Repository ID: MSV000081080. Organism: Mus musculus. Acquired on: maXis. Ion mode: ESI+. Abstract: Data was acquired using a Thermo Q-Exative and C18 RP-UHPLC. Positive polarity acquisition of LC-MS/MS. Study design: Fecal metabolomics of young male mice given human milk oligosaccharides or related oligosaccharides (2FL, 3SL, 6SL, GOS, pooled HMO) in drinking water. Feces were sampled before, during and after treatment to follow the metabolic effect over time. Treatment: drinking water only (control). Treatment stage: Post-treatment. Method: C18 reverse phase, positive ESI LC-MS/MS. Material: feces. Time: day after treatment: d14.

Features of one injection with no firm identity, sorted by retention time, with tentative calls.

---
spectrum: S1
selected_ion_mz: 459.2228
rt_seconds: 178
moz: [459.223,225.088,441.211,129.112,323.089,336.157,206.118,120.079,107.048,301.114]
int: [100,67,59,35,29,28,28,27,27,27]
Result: Neutral losses: H2O to 441.211. Formula: undetermined. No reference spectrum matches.

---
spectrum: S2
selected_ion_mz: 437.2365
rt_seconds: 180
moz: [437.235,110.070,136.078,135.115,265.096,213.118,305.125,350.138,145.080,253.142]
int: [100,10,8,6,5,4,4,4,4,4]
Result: Formula: undetermined. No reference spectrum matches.

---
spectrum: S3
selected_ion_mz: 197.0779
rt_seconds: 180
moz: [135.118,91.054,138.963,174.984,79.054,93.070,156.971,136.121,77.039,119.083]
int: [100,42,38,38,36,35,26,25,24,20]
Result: Formula: undetermined. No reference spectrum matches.

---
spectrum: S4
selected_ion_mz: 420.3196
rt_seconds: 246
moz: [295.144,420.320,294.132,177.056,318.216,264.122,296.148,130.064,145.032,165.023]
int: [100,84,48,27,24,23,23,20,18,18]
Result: Formula: undetermined. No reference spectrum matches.

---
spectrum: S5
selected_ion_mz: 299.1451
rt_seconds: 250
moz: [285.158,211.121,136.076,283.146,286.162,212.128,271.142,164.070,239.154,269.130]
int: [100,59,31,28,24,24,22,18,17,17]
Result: Formula: undetermined. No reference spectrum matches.

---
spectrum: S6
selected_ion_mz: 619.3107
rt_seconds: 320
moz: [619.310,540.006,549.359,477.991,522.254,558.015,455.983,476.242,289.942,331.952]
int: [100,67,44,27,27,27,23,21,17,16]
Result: Formula: undetermined. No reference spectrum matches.

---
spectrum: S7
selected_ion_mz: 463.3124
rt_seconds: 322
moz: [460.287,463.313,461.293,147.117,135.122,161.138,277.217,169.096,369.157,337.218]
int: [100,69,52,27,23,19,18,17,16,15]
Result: Low-mass fragments fit 147.117 C11H15+. Formula: undetermined. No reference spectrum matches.

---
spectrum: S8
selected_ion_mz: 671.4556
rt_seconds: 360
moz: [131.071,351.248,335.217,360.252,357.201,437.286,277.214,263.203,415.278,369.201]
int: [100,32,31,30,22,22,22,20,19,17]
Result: Formula: undetermined. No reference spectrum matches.

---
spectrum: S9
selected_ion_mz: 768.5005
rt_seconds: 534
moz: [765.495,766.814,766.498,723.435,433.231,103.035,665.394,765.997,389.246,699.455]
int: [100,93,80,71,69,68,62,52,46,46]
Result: Formula: undetermined. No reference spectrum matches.

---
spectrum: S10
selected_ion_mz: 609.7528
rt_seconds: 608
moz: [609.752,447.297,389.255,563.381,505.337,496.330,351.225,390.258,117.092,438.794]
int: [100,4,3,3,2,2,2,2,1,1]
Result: Low-mass fragments fit 117.092 C6H13O2+. Formula: undetermined. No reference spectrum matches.
